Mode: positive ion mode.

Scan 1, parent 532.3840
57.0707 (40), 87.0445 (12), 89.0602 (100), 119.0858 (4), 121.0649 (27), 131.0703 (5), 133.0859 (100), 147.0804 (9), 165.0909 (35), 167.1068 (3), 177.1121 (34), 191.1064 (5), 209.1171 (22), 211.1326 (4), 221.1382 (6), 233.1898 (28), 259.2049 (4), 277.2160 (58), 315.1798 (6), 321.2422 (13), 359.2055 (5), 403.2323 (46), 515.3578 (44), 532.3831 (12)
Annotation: [M+NH4]+ of C28H50O8, probably CC(C)(C)CC(C)(C)c1ccc(OCCOCCOCCOCCOCCOCCOCCO)cc1. (p = 0.79). Observed at 490 s.
Chance of each structure for C28H50O8 [M+NH4]+: CC(C)(C)CC(C)(C)c1ccc(OCCOCCOCCOCCOCCOCCOCCO)cc1: 0.79; other: 0.21
Fragment ions: 532.3831 = precursor; 515.3578 = C28H51O8+ (loss of NH3); 403.2323 = C20H35O8+ (*c1ccc(OCCOCCOCCOCCOCCOCCOCCO)cc1); 359.2055 = C18H31O7+; 315.1798 = C16H27O6+; 277.2160 = C18H29O2+ (*CCOCCOc1ccc(C(C)(C)CC(C)(C)C)cc1); 233.1898 = C16H25O+ (*CCOc1ccc(C(C)(C)CC(C)(C)C)cc1); 211.1326 = C12H19O3+; 209.1171 = C12H17O3+; 191.1064 = C12H15O2+; 165.0909 = C10H13O2+; 147.0804 = C10H11O+; 131.0703 = C6H11O3+; 121.0649 = C8H9O+; 87.0445 = C4H7O2+; 57.0707 = C4H9+ (*C(C)(C)C)

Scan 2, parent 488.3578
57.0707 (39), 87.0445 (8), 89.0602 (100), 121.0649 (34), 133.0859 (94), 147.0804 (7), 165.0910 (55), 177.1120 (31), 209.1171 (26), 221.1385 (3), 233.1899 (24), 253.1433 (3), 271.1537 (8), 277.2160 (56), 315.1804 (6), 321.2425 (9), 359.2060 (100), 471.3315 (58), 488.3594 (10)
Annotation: [M+NH4]+ of C26H46O7, probably CC(C)(C)CC(C)(C)c1ccc(OCCOCCOCCOCCOCCOCCO)cc1. (p = 0.78). Observed at 491 s.
Chance of each structure for C26H46O7 [M+NH4]+: CC(C)(C)CC(C)(C)c1ccc(OCCOCCOCCOCCOCCOCCO)cc1: 0.78; other: 0.22
Fragment ions: 488.3594 = precursor; 471.3315 = C26H47O7+ (loss of NH3); 359.2060 = C18H31O7+ (*c1ccc(OCCOCCOCCOCCOCCOCCO)cc1); 315.1804 = C16H27O6+; 271.1537 = C14H23O5+; 233.1899 = C16H25O+ (*CCOc1ccc(C(C)(C)CC(C)(C)C)cc1); 209.1171 = C12H17O3+; 165.0910 = C10H13O2+; 147.0804 = C10H11O+; 121.0649 = C8H9O+; 87.0445 = C4H7O2+; 57.0707 = C4H9+ (*C(C)(C)C)

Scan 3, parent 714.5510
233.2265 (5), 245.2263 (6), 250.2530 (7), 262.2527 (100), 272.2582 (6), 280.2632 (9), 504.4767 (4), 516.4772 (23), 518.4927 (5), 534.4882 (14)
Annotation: Tentatively the lipid HexCer 34:2;O3 (C40H75NO9, [M+H]+). (p = 0.63). Observed at 492 s.
Fragment ions: 534.4882 = C34H64NO3+; 518.4927 = C34H64NO2+; 516.4772 = C34H62NO2+; 504.4767 = C33H62NO2+; 280.2632 = C18H34NO+; 272.2582 = C16H34NO2+; 262.2527 = C18H32N+; 250.2530 = C17H32N+; 245.2263 = C18H29+; 233.2265 = C17H29+

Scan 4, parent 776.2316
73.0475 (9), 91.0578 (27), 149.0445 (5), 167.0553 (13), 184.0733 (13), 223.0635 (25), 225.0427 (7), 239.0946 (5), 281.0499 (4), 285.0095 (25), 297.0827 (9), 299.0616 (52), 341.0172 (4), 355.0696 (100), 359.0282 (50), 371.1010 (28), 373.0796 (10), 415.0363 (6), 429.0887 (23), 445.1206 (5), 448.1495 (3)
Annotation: Likely siloxane background ion. (p = 0.95). Observed at 492 s.

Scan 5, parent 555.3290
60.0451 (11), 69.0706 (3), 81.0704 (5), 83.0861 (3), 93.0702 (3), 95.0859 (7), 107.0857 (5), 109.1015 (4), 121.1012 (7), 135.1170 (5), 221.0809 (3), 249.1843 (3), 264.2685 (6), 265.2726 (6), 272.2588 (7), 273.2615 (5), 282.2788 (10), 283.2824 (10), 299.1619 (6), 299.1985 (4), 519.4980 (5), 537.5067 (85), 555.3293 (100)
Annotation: Composition C31H48NaO7+; not identified further. Another ion of the same compound would help confirm this. Observed at 499 s.

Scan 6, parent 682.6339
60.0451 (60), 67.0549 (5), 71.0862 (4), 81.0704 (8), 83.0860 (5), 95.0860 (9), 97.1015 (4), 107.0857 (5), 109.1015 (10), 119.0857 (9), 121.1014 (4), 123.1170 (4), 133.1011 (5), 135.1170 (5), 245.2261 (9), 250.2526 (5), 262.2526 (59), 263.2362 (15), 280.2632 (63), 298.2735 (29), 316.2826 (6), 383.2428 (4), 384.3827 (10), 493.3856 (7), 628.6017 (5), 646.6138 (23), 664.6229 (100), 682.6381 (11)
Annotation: Likely formula C42H83NO5 ([M+H]+, ion C42H84NO5+). (p = 0.98). Observed at 499 s.
Fragment ions: 682.6381 = precursor; 664.6229 = C42H82NO4+ (loss of H2O); 646.6138 = C42H80NO3+ (loss of 2 H2O); 628.6017 = C42H78NO2+ (loss of 3 H2O); 384.3827 = C24H50NO2+; 298.2735 = C18H36NO2+; 280.2632 = C18H34NO+; 263.2362 = C18H31O+; 262.2526 = C18H32N+; 250.2526 = C17H32N+; 245.2261 = C18H29+; 135.1170 = C10H15+; 133.1011 = C10H13+; 123.1170 = C9H15+; 121.1014 = C9H13+; 119.0857 = C9H11+; 109.1015 = C8H13+; 107.0857 = C8H11+; 97.1015 = C7H13+; 95.0860 = C7H11+; 83.0860 = C6H11+; 81.0704 = C6H9+; 67.0549 = C5H7+; 60.0451 = C2H6NO+

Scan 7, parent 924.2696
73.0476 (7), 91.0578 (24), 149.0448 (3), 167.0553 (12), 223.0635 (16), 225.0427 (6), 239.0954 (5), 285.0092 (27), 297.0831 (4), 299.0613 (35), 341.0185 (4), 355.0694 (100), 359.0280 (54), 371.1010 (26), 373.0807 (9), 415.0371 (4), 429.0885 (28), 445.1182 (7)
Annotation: Likely siloxane background ion. (p = 0.95). Observed at 500 s.

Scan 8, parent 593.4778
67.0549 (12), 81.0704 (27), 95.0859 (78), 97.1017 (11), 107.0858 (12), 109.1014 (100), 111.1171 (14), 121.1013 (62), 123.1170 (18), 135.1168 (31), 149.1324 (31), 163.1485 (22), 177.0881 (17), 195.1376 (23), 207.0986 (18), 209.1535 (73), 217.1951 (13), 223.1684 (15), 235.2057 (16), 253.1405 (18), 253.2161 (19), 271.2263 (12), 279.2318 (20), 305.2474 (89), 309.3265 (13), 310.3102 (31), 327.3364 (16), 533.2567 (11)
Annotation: Best ion formula, uncertain: C36H65O6+. (p = 0.83). Observed at 506 s.
Fragment ions: 305.2474 = C20H33O2+; 279.2318 = C18H31O2+; 271.2263 = C16H31O3+; 253.2161 = C16H29O2+; 235.2057 = C16H27O+; 223.1684 = C14H23O2+; 217.1951 = C16H25+; 209.1535 = C13H21O2+; 195.1376 = C12H19O2+; 163.1485 = C12H19+; 149.1324 = C11H17+; 135.1168 = C10H15+; 123.1170 = C9H15+; 121.1013 = C9H13+; 111.1171 = C8H15+; 109.1014 = C8H13+; 107.0858 = C8H11+; 97.1017 = C7H13+; 95.0859 = C7H11+; 81.0704 = C6H9+; 67.0549 = C5H7+

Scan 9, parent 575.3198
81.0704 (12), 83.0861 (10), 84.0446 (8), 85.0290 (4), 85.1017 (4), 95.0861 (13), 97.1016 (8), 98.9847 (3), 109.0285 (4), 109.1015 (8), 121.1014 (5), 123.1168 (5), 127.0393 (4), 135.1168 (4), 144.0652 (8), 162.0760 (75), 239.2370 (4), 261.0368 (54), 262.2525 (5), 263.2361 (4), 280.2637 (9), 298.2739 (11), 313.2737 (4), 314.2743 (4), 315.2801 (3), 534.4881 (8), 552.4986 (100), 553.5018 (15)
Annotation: By mass alone: 144.0652 C6H10NO3+, 123.1168 C9H15+, 121.1014 C9H13+, 109.1015 C8H13+, 97.1016 C7H13+, 95.0861 C7H11+, 84.0446 C4H6NO+, 83.0861 C6H11+, 81.0704 C6H9+. Formula: undetermined. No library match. Observed at 508 s.

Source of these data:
Species: Ctenodon viscidulus
Mass spectrometer: Orbitrap Fusion
Setting: botanical garden, adult live plants
Project: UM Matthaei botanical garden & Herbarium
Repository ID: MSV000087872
